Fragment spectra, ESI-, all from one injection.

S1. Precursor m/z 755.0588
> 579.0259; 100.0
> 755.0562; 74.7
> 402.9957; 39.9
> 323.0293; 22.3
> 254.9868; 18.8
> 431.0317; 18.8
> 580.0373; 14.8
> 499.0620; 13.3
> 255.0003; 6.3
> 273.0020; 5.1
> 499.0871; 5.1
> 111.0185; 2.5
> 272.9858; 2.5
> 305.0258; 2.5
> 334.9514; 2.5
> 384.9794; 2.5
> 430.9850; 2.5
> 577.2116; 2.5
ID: C21H29N2O24P2-; most likely C21H30N2O24P2 as [M-H]-. No structure assigned. Elutes at 480 s.
Peak assignments: 579.0259 C15H21N2O18P2-; 755.0562 precursor

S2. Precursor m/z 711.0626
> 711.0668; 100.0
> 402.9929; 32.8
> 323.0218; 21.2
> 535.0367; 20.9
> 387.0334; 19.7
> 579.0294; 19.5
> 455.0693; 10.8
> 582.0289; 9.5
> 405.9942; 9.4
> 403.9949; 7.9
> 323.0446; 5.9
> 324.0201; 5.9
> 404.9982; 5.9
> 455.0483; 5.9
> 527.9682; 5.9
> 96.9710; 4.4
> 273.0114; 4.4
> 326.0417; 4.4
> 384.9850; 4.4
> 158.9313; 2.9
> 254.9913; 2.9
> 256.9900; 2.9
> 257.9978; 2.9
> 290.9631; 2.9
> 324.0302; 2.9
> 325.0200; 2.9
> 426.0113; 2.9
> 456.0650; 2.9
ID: Ranked ion formulas (unconfirmed): C28H23O22-, score 0.25. Elutes at 481 s.

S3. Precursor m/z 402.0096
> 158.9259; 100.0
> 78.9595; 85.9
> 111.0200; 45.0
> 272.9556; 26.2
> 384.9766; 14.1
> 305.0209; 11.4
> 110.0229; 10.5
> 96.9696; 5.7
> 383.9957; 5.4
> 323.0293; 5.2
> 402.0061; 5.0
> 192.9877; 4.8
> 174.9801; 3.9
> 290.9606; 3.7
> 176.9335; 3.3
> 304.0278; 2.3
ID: The ion is C9H14N3O11P2-. Elutes at 482 s.
Peak assignments: 78.9595 O3P-; 96.9696 H2O4P-; 110.0229 C5H4NO2-; 305.0209 C9H10N2O8P-; 383.9957 C9H12N3O10P2-; 402.0061 precursor

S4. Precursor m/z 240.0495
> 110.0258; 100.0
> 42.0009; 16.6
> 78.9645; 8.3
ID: Tentative composition C10H10NO6-. A better scan would help confirm this. Elutes at 483 s.
Peak assignments: 110.0258 C5H4NO2-

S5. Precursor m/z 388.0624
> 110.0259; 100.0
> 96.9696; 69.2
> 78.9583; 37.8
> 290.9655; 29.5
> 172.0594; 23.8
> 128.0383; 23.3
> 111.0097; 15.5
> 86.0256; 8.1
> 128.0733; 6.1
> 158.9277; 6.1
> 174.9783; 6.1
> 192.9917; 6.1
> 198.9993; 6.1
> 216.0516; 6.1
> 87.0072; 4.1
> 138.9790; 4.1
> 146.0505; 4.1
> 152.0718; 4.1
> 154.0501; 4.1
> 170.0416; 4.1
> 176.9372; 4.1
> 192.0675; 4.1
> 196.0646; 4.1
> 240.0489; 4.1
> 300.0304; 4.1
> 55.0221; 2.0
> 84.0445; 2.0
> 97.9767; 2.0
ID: Tentatively 5-N-Acetyl-9-O-phospho-neuraminic acid, CC(=O)NC1C(O)CC(O)(C(=O)O)OC1C(O)C(O)COP(=O)(O)O (C11H20NO12P, [M-H]-). A better scan would help confirm this. Elutes at 483 s.
Peak assignments: 78.9583 O3P-; 86.0256 C3H4NO2-; 87.0072 C3H3O3-; 96.9696 H2O4P-; 110.0259 C5H4NO2-; 111.0097 C5H3O3-; 128.0733 C6H10NO2-; 138.9790 C2H4O5P-; 152.0718 C8H10NO2-; 154.0501 C7H8NO3-; 174.9783 C5H4O5P-; 192.0675 C10H10NO3-; 192.9917 C5H6O6P-; 198.9993 C4H8O7P-; 216.0516 C8H10NO6-
Chance of each structure for C11H20NO12P [M-H]-: 5-N-Acetyl-9-O-phospho-neuraminic acid, CC(=O)NC1C(O)CC(O)(C(=O)O)OC1C(O)C(O)COP(=O)(O)O: 58%; CC(=O)NC(C(O)CC(=O)C(=O)O)C(O)C(O)C(O)COP(=O)(O)O: 11%; not listed: 31%

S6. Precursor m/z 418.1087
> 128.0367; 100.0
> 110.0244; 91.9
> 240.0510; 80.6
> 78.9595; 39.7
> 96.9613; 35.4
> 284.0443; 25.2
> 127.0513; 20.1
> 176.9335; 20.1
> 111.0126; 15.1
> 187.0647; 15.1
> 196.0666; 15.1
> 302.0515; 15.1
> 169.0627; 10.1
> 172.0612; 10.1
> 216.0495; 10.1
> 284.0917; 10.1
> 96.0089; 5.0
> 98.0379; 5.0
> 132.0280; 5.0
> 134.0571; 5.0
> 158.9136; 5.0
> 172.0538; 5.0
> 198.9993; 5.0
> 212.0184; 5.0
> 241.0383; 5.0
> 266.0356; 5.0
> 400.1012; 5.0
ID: Ranked ion formulas (unconfirmed): C17H25NO7PS-, score 0.09. The spectrum may be mixed. Elutes at 483 s.

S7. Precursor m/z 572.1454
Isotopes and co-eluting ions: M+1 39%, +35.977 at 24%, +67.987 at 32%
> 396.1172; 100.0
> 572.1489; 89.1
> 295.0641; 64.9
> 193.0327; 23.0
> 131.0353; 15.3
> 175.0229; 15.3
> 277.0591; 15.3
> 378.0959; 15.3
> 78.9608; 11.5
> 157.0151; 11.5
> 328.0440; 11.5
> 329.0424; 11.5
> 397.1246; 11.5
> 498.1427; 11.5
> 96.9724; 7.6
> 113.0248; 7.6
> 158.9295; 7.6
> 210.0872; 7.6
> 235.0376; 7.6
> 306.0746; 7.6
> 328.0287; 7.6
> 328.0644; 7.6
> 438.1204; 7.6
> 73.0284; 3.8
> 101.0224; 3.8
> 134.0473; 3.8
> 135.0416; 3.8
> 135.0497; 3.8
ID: Precursor loses C2H2O3 to 498.1427, C6H8O6 to 396.1172. Low-mass fragments fit 113.0248 C5H5O3-. Elutes at 483 s.

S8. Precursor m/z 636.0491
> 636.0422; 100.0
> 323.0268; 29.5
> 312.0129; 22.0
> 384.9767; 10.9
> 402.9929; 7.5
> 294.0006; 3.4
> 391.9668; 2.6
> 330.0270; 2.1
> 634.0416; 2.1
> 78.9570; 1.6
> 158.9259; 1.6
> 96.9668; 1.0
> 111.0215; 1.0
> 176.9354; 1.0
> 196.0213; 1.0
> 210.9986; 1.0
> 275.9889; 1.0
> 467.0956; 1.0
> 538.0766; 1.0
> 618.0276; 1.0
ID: Tentative composition C17H24N3O19P2-. Likely class: Pyrimidine nucleotides. Elutes at 484 s.

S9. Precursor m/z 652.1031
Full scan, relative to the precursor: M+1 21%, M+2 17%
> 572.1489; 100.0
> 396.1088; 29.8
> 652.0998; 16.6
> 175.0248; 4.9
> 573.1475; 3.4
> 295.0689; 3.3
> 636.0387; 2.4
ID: Tentatively CC(=O)NC1C(OC2C(C(=O)O)OC(O)C(O)C2O)OC(CO)C(OS(=O)(=O)O)C1OC1OC(C(=O)O)C(O)C(O)C1O or a related isomer (C20H31NO21S, [M-H]-). Likely class: Organooxygen compounds. Elutes at 484 s.
Peak assignments: 175.0248 C6H7O6-; 572.1489 C20H30NO18-; 652.0998 precursor
Chance of each structure for C20H31NO21S [M-H]-: (GlcA)2 (GlcNAc)1 (S)1, CC(=O)NC1C(OC2C(C(=O)O)OC(O)C(O)C2O)OC(COS(=O)(=O)O)C(OC2OC(C(=O)O)C(O)C(O)C2O)C1O: 9%; CC(=O)NC1C(OC2C(C(=O)O)OC(O)C(O)C2O)OC(CO)C(OS(=O)(=O)O)C1OC1OC(C(=O)O)C(O)C(O)C1O: 9%; CC(=O)NC1C(OC2C(C(=O)O)OC(O)C(O)C2O)OC(CO)C(OC2OC(C(=O)O)C(O)C(O)C2OS(=O)(=O)O)C1O: 7%; CC(=O)NC1C(OC2C(C(=O)O)OC(O)C(OS(=O)(=O)O)C2O)OC(CO)C(OC2OC(C(=O)O)C(O)C(O)C2O)C1O (in silico): 5%; not listed: 70%

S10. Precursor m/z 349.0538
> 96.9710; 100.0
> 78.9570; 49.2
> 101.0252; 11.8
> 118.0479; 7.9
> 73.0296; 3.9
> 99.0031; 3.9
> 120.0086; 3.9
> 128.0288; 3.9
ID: C9H18O12P-; most likely C7H15O10P as [M+CH3COO]-. No structure assigned. This ion alone may not settle the call. Elutes at 484 s.
Peak assignments: 96.9710 H2O4P-; 101.0252 C4H5O3-

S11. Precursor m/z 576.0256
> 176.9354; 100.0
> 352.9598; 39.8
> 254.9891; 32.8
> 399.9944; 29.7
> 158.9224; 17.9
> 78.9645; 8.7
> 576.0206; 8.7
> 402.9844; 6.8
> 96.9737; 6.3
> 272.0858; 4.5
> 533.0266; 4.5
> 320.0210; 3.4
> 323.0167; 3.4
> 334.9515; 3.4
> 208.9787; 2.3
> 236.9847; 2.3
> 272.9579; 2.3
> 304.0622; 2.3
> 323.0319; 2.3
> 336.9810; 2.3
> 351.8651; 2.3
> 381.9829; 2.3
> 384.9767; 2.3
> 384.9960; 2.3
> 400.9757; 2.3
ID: Likely inorganic or metal-containing ion. Elutes at 484 s.

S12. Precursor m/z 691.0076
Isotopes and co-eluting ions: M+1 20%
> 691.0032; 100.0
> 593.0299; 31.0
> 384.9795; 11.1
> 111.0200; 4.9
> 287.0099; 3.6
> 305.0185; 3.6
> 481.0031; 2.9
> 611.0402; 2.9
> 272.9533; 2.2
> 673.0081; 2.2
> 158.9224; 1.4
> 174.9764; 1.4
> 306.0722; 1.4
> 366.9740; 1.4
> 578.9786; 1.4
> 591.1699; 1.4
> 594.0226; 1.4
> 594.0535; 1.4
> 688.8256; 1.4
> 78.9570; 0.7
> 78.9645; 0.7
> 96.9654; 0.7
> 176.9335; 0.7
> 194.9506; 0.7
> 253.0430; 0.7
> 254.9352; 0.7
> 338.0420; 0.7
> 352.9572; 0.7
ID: Tentative composition C17H20F3N2O20P2-. This ion alone may not settle the call. Elutes at 484 s.

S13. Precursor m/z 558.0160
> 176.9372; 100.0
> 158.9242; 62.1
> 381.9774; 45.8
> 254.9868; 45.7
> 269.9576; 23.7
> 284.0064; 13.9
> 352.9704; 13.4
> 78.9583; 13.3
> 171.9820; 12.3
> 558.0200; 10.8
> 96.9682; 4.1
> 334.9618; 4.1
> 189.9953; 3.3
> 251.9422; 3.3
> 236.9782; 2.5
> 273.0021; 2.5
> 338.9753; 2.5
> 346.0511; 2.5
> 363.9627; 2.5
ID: Likely inorganic or metal-containing ion. Elutes at 485 s.

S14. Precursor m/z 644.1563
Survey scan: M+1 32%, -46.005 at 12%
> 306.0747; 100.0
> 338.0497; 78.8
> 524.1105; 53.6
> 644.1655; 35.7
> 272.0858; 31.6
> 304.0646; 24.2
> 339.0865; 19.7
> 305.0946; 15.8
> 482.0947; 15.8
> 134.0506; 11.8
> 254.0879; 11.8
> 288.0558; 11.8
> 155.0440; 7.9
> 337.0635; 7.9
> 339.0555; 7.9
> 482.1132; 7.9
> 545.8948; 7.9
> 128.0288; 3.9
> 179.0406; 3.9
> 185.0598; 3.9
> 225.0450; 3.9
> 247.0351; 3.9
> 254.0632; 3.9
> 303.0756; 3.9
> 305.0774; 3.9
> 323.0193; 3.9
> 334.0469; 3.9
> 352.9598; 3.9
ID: Ranked ion formulas (unconfirmed): C30H31NO13P-, score 0.08. Elutes at 485 s.

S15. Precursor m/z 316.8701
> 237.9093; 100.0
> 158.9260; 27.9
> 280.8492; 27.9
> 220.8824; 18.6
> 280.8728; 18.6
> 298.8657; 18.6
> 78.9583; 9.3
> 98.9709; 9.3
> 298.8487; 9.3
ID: Likely inorganic or metal-containing ion. Elutes at 485 s.

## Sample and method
Species: Homo sapiens
Instrument: ABI Sciex 6600 TripleTOF
Strain: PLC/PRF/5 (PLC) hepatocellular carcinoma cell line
Genotype: circLARP2 knockout
Material: Cultured cells
Sample: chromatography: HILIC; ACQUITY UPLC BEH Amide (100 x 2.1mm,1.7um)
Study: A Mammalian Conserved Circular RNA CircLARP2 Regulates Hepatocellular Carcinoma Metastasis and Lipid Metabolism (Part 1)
